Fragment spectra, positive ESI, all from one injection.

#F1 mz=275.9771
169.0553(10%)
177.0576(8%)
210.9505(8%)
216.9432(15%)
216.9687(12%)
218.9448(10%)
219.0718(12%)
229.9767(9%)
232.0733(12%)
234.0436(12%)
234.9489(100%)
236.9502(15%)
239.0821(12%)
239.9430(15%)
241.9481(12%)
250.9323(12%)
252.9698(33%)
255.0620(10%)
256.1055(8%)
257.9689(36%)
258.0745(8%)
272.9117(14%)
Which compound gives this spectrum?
Reads as inorganic or metal-containing ion. This scan alone may not settle the call. (p = 0.76). Eluted at 4.2 min.

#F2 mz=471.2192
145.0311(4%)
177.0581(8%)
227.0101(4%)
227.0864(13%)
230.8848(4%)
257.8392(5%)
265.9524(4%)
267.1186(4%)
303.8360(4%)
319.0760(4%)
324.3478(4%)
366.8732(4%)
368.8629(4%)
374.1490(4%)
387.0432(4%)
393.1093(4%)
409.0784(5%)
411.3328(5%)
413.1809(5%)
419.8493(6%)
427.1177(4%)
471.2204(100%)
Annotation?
Composition C21H36NaO10+; not identified further. This scan alone may not settle the call. Eluted at 4.3 min.

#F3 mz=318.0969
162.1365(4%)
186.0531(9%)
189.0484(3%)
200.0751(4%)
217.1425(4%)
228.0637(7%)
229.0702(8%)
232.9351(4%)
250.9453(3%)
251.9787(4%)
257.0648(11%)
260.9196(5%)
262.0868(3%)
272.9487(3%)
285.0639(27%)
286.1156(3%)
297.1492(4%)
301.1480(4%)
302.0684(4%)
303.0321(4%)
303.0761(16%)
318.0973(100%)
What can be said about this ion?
C16H16NO6+; most likely C16H15NO6 as [M+H]+. No structure assigned. Eluted at 4.4 min.

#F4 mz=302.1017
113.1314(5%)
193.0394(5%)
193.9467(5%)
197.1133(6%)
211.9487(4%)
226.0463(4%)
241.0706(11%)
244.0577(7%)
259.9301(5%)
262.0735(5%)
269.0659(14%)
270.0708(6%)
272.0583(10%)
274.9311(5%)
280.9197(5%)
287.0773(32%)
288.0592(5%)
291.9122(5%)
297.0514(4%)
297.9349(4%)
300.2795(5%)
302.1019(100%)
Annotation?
Ion formula probably C16H16NO5+. Eluted at 4.4 min.

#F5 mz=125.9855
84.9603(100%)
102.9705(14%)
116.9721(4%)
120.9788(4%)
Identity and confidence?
Probably not a sample metabolite as such: calcium adduct ion, CaC3H4NO2+. (p = 0.65). Eluted at 4.4 min.

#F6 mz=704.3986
86.0969(6%) "C5H12N+"
120.0815(5%) "C8H10N+"
185.0909(8%) "C8H13N2O3+"
185.1288(5%) "C9H17N2O2+"
203.1020(4%)
205.0992(6%) "C16H13+"
221.1330(10%) "C17H17+"
256.1314(5%)
286.1812(6%)
306.1442(14%)
318.1823(9%)
324.1923(5%)
407.1978(4%) "C24H27N2O4+"
419.2278(5%)
472.2611(4%)
478.2319(5%) "C22H32N5O7+"
573.3055(6%)
591.3130(11%)
603.3615(5%)
686.3907(19%) "C34H52N7O8+"
687.3914(7%)
704.3995(100%) "C34H54N7O9+ (precursor)"
What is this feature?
C34H54N7O9+; most likely C34H53N7O9 as [M+H]+. No structure assigned. Class: Carboxylic acids and derivatives. This scan alone may not settle the call. (p = 0.83). Eluted at 4.4 min.

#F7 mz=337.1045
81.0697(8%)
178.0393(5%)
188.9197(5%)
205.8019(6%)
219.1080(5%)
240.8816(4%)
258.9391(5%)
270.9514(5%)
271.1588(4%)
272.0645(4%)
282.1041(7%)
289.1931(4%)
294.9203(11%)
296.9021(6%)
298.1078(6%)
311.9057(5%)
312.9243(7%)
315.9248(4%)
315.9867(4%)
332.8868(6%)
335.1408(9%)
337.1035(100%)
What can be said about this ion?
Composition C18H18NaO5+; not identified further. This ion alone may not settle the call. Eluted at 4.5 min.

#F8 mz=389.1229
136.0755(6%)
183.0237(7%)
191.0665(5%)
195.0123(4%) "C5H7O8+"
258.0565(5%)
286.0750(7%)
311.0692(4%)
316.0579(9%)
326.8645(5%)
329.0122(7%)
331.0836(7%) "C17H15O7+"
339.0833(6%) "C19H15O6+"
341.0635(5%) "C18H13O7+"
344.0464(7%)
350.8727(8%)
356.0807(5%)
359.0765(96%) "C18H15O8+"
360.0773(20%)
360.3772(4%)
374.1026(23%)
375.1046(5%)
389.1233(100%) "C20H21O8+ (precursor)"
What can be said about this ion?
C20H21O8+; most likely C20H20O8 as [M+H]+. No structure assigned. This scan alone may not settle the call. (p = 0.80). Eluted at 4.6 min.
Ranked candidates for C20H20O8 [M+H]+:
  0.07 3'-Demethylnobiletin, COc1ccc(-c2cc(=O)c3c(OC)c(OC)c(OC)c(OC)c3o2)cc1O
  0.03 4'-hydroxy-3',5,6,7,8-pentamethoxyflavone, COc1cc(-c2cc(=O)c3c(OC)c(OC)c(OC)c(OC)c3o2)ccc1O
  0.90 none of these

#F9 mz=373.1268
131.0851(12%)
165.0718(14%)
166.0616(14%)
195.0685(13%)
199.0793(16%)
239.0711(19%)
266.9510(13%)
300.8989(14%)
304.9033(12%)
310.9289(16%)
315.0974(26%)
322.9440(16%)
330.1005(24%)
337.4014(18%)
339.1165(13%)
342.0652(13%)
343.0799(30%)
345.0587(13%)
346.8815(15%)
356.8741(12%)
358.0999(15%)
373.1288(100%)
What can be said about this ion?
Composition C20H21O7+; not identified further. This scan alone may not settle the call. Much of the strong signal is not assigned to this ion. Eluted at 4.6 min.

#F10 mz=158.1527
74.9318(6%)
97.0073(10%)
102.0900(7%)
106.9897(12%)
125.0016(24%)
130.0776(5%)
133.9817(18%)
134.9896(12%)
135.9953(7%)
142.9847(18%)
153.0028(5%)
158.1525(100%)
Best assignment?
Ion formula probably C9H20NO+. This scan alone may not settle the call. Eluted at 4.6 min.

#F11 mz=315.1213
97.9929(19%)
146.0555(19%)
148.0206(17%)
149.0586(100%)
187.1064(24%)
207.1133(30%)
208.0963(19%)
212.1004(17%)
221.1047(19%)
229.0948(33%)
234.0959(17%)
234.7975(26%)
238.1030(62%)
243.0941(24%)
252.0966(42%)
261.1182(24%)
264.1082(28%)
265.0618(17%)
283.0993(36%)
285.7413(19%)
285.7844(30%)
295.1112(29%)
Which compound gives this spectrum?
Ion formula probably C18H19O5+. This scan alone may not settle the call. Much of the strong signal is not assigned to this ion. Eluted at 4.6 min.

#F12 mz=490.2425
99.9871(14%)
155.0837(19%)
171.0818(17%) "C12H11O+"
181.0905(13%)
217.0920(15%)
235.1121(13%) "C17H15O+"
249.1281(14%) "C18H17O+"
263.1046(12%) "C18H15O2+"
265.0885(13%)
307.1717(21%) "C21H23O2+"
368.8888(15%)
413.1983(13%) "C24H29O6+"
428.8536(26%)
429.2259(39%) "C25H33O6+"
439.0297(12%)
443.1605(17%)
446.8627(24%)
447.8625(18%)
455.2049(40%) "C26H31O7+"
464.8754(42%)
473.2141(100%) "C26H33O8+"
474.2198(12%)
What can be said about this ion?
C26H36NO8+; most likely C26H32O8 as [M+NH4]+. No structure assigned. This scan alone may not settle the call. (p = 0.70). Eluted at 4.7 min.
Ranked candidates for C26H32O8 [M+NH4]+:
  0.27 CC1(C)OC2CC(=O)OCC23C1CC(O)C1(C)C3CCC2(C)C(c3ccoc3)OC(=O)C3OC321
  0.06 Isoobacunoic acid, CC1(C)OC(CC(=O)O)C2(C)C1CC(=O)C1(C)C2CCC2(C)C(c3ccoc3)OC(=O)C3OC321
  0.67 none of these

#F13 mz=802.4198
159.0892(1%) "C8H12N2Na+"
276.1674(1%)
378.2114(1%)
406.1878(1%)
409.6968(9%)
410.1931(5%)
411.2011(1%)
504.3026(1%)
530.2575(1%)
532.2857(2%)
575.3078(1%)
629.2986(2%)
646.3720(1%)
704.3866(1%)
774.4285(7%) "C38H57N9NaO7+"
775.4184(2%)
781.4398(2%)
782.4207(1%)
799.4125(2%)
799.9142(3%)
800.4169(1%)
802.4225(100%) "C39H57N9NaO8+ (precursor)"
Identity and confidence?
C39H57N9NaO8+; most likely C39H57N9O8 as [M+Na]+. No structure assigned. Class: Carboxylic acids and derivatives. This ion alone may not settle the call. (p = 0.89). Eluted at 4.7 min.

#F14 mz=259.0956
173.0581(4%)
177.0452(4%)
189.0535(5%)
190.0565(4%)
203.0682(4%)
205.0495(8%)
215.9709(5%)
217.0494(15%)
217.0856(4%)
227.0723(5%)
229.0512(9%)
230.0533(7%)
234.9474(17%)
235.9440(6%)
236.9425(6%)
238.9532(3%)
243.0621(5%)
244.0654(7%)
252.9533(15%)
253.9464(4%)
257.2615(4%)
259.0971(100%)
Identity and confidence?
Ion formula probably C15H15O4+. This scan alone may not settle the call. Eluted at 4.8 min.

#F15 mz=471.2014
95.0130(15%) "C5H3O2+"
131.0820(6%)
133.0620(8%)
135.0817(6%) "C9H11O+"
155.0800(6%)
161.0599(45%) "C10H9O2+"
162.0630(11%)
171.1204(6%)
175.0777(6%)
191.1048(9%) "C12H15O2+"
231.0642(10%) "C13H11O4+"
291.1402(7%) "C20H19O2+"
319.1604(6%)
337.1854(8%)
341.1429(7%)
365.1784(7%)
367.1867(13%) "C23H27O4+"
409.1964(6%)
411.2050(7%)
425.1967(60%) "C25H29O6+"
427.2137(21%) "C25H31O6+"
471.2004(100%) "C26H31O8+ (precursor)"
Which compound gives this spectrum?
[M+H]+ of C26H30O8; probably Limonin, CC1(C)OC2CC(=O)OCC23C1CC(=O)C1(C)C3CCC2(C)C(c3ccoc3)OC(=O)C3OC321 or a near isomer. (p = 0.90). Eluted at 4.8 min.
Ranked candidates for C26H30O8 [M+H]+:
  0.34 Limonin, CC1(C)OC2CC(=O)OCC23C1CC(=O)C1(C)C3CCC2(C)C(c3ccoc3)OC(=O)C3OC321
  0.16 CC12COC3C1C(C)(C=CC(=O)O2)C1CCC2(C)C(c4ccoc4)OC(=O)C4OC42C1(C)C3O
  0.07 CC1(C)OC2CC(=O)OCC23C1CC(=O)C1(C)C3CCC2(C)C(c3ccco3)OC(=O)C3OC321
  0.05 CC1(O)CC2CC(=O)OCC23C1CC(=O)C1(C)C3CCC2(C)C(c3ccoc3)OC(=O)C3OC321
  0.04 CC1(C)OC2CCC(=O)OC23C1CC(=O)C1(C)C3CCC2(C)C(c3ccoc3)OC(=O)C3OC321
  0.34 none of these

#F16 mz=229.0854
115.0603(2%)
131.0478(2%) "C9H7O+"
157.0557(1%)
159.0450(5%) "C10H7O2+"
172.0504(2%)
173.0398(1%)
173.0620(3%)
175.0377(4%) "C10H7O3+"
175.1264(2%)
176.0417(1%)
184.0876(2%)
187.0386(8%) "C11H7O3+"
187.0722(4%)
189.0504(1%)
199.0574(2%)
200.0415(2%)
201.0554(4%) "C12H9O3+"
206.1519(2%)
213.0545(10%) "C13H9O3+"
214.0628(8%)
214.2641(1%)
229.0845(100%) "C14H13O3+ (precursor)"
Identity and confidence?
C14H13O3+; most likely C14H12O3 as [M+H]+. No structure assigned. This scan alone may not settle the call. (p = 0.80). Eluted at 4.9 min.
Ranked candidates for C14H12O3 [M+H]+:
  0.08 Seselin, CC1(C)C=Cc2c(ccc3ccc(=O)oc23)O1
  0.07 angenomalin, C=C(C)C1Cc2c(ccc3ccc(=O)oc23)O1
  0.85 none of these

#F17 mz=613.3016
112.1120(13%) "C7H14N+"
120.0796(34%) "C8H10N+"
146.0597(7%) "C9H8NO+"
146.0959(10%) "C10H12N+"
157.1329(6%) "C8H17N2O+"
167.1188(4%) "C9H15N2O+"
208.1093(4%)
242.1162(4%) "C15H16NO2+"
259.1788(9%) "C16H23N2O+"
260.1847(4%)
265.0810(5%) "C12H13N2O5+"
282.1139(11%) "C17H16NO3+"
285.1603(16%) "C17H21N2O2+"
291.1493(3%) "C19H19N2O+"
309.1248(5%)
325.1537(5%) "C19H21N2O3+"
355.1657(3%)
417.1808(7%)
500.2217(10%)
528.2115(5%) "C30H30N3O6+"
570.2590(9%) "C33H36N3O6+"
613.3022(100%) "C35H41N4O6+ (precursor)"
What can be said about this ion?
C35H41N4O6+; most likely C35H40N4O6 as [M+H]+. No structure assigned. (p = 0.76). Eluted at 4.9 min.

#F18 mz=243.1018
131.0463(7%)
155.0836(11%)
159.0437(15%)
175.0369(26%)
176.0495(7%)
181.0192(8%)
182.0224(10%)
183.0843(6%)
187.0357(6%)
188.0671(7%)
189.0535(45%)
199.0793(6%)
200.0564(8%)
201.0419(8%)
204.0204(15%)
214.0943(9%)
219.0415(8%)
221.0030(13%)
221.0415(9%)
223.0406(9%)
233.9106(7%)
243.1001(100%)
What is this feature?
Composition C15H15O3+; not identified further. Eluted at 4.9 min.

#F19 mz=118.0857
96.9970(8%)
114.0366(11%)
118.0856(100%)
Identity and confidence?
Composition C5H12NO2+; not identified further. This scan alone may not settle the call. Eluted at 4.9 min.

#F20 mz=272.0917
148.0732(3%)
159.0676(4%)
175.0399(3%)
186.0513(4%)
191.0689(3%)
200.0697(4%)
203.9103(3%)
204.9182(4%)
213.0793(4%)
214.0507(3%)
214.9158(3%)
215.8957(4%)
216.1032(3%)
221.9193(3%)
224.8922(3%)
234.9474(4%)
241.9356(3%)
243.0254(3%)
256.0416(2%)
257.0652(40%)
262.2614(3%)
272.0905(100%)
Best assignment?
C15H14NO4+; most likely C15H13NO4 as [M+H]+. No structure assigned. Eluted at 5.0 min.

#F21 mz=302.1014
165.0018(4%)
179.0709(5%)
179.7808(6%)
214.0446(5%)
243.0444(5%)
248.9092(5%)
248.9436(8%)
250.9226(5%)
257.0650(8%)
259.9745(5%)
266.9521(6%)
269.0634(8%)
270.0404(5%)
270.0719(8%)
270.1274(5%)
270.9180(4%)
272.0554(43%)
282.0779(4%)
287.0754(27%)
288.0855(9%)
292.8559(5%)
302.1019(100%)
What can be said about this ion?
Composition C16H16NO5+; not identified further. This scan alone may not settle the call. Eluted at 5.0 min.

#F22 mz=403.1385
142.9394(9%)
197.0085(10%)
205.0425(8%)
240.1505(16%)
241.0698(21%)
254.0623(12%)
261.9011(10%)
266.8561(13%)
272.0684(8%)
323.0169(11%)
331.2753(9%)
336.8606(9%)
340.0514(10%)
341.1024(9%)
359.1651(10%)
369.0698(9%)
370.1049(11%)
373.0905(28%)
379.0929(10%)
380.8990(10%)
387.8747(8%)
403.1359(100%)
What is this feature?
Ion formula probably C21H23O8+. Eluted at 5.1 min.

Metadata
Organism or sample type: Citrus sinensis
Instrument: maXis 4G
Preparation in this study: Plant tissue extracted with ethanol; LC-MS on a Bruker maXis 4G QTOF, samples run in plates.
Hlb disease rating: 3.5
Health: Sick
Strain: Parson Brown
Genotype: rootstock: Sour Orange
Material: Budwood
Data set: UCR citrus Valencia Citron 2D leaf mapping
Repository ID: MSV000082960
